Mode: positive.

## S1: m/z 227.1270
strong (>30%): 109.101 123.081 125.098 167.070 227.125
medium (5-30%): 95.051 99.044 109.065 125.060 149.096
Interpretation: By mass alone: 125.060 C7H9O2+, 109.101 C8H13+, 109.065 C7H9O+, 99.044 C5H7O2+. No formula scored well. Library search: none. Retention 100 s.

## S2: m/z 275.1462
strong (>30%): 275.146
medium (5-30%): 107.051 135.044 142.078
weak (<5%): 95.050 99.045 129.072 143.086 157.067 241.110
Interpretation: The ion is C11H24NaO6+. This ion alone may not settle the call. Retention 101 s.

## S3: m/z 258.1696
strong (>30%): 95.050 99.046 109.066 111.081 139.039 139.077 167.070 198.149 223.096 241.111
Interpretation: The ion is C13H24NO4+. A better scan would help confirm this. Some main peaks are unassigned, so the spectrum may be mixed. Retention 101 s.

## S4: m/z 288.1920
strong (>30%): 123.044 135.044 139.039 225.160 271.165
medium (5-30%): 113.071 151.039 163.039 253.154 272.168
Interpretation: C13H26N3O4+; most likely C13H25N3O4 as [M+H]+. No structure assigned. Likely class: Carboxylic acids and derivatives. Estimated probability 0.87. Retention 102 s.
Peak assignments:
  271.165 C13H23N2O4+ (NH3 lost)
  253.154 C13H21N2O3+ (H2O + NH3 lost)
  225.160 C12H21N2O2+ (CH5NO2 lost)
  151.039 C8H7O3+
  139.039 C7H7O3+
  135.044 C8H7O2+
  123.044 C7H7O2+
  113.071 C5H9N2O+
Possible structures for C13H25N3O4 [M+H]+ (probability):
  Citrulline-C7:0, CCCCCCC(=O)NC(CCCNC(N)=O)C(=O)O (in silico) (10%)
  other (90%)

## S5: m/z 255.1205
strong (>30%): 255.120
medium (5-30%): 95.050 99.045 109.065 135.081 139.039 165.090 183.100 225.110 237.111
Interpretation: Ion formula probably C11H20NaO5+. This ion alone may not settle the call. Retention 104 s.

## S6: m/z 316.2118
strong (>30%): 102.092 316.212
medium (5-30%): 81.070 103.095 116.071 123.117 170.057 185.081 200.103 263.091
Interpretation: C16H30NO5+; most likely C16H29NO5 as [M+H]+. No structure assigned. Estimated probability 0.85. Retention 105 s.
Peak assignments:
  316.212 C16H30NO5+ (precursor)
  185.081 C9H13O4+
  123.117 C9H15+
  116.071 C5H10NO2+
  102.092 C5H12NO+
  81.070 C6H9+
Possible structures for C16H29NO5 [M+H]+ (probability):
  COC(=O)CCC(=O)OCCN1C(C)(C)CC(O)CC1(C)C (13%)
  other (87%)

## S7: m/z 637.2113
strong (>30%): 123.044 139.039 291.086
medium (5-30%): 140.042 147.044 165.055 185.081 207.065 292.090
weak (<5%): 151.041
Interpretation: By mass alone: 139.039 C7H7O3+, 123.044 C7H7O2+. No formula scored well. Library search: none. Retention 105 s.

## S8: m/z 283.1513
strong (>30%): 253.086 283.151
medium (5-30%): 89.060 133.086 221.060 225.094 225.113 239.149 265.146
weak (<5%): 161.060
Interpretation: Ion formula probably C13H24NaO5+. Retention 106 s.

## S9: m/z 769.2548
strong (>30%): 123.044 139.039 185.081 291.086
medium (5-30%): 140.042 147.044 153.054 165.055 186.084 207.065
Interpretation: Ion formula probably C35H45O19+. Estimated probability 0.67. Retention 106 s.
Peak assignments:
  291.086 C15H15O6+
  207.065 C11H11O4+
  185.081 C9H13O4+
  165.055 C9H9O3+
  153.054 C8H9O3+
  147.044 C9H7O2+
  139.039 C7H7O3+
  123.044 C7H7O2+

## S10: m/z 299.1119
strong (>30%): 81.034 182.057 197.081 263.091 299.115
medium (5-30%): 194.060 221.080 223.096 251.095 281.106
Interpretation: Ion formula probably C14H19O7+. A better scan would help confirm this. Estimated probability 0.87. Retention 107 s.
Peak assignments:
  299.115 C14H19O7+ (precursor)
  263.091 C14H15O5+ (2 H2O lost)
  223.096 C12H15O4+ (C2H4O3 lost)
  221.080 C12H13O4+ (C2H6O3 lost)
  197.081 C10H13O4+
  182.057 C9H10O4+•
  81.034 C5H5O+

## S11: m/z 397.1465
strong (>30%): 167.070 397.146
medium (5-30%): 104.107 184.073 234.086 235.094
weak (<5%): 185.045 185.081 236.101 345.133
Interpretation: C17H26NaO9+; most likely C17H26O9 as [M+Na]+. No structure assigned. Estimated probability 0.78. Retention 109 s.
Peak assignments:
  397.146 C17H26NaO9+ (precursor)
  235.094 C11H16NaO4+
  234.086 C11H15NaO4+•
  185.081 C9H13O4+
  185.045 C8H9O5+
  184.073 C9H12O4+•
  167.070 C9H11O3+
Possible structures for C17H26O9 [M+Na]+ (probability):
  Dihydrosyringin, COc1cc(CCCO)cc(OC)c1OC1OC(CO)C(O)C(O)C1O (25%)
  other (75%)

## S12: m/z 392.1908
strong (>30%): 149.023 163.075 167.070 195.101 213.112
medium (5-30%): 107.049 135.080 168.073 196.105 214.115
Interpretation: [M+NH4]+ of C17H26O9; a weak lead is Dihydrosyringin, COc1cc(CCCO)cc(OC)c1OC1OC(CO)C(O)C(O)C1O or something close to it. Likely class: Organooxygen compounds. Estimated probability 0.62. Retention 110 s.
Peak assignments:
  213.112 C11H17O4+
  195.101 C11H15O3+
  167.070 C9H11O3+
  163.075 C10H11O2+
  149.023 C8H5O3+
  107.049 C7H7O+
Possible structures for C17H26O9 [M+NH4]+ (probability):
  Dihydrosyringin, COc1cc(CCCO)cc(OC)c1OC1OC(CO)C(O)C(O)C1O (62%)
  other (38%)

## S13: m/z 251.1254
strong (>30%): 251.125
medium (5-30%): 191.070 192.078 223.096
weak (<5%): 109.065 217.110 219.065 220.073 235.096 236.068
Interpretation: C12H20NaO4+; most likely C12H20O4 as [M+Na]+. No structure assigned. Retention 110 s.

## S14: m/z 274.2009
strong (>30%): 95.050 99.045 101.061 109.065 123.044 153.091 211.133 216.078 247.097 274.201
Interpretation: Ion formula probably C14H28NO4+. A better scan would help confirm this. Retention 110 s.

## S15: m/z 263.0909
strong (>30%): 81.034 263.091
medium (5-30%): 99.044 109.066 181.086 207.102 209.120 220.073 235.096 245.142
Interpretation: Ion formula probably C14H15O5+. A better scan would help confirm this. Retention 111 s.

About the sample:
Listed for the study as a whole: Homo sapiens, environmental samples
Instrument: Orbitrap (Q-Exactive)
Preparation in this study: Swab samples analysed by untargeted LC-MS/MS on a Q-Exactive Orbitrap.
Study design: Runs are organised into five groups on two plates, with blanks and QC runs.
Run details: material: swab
MassIVE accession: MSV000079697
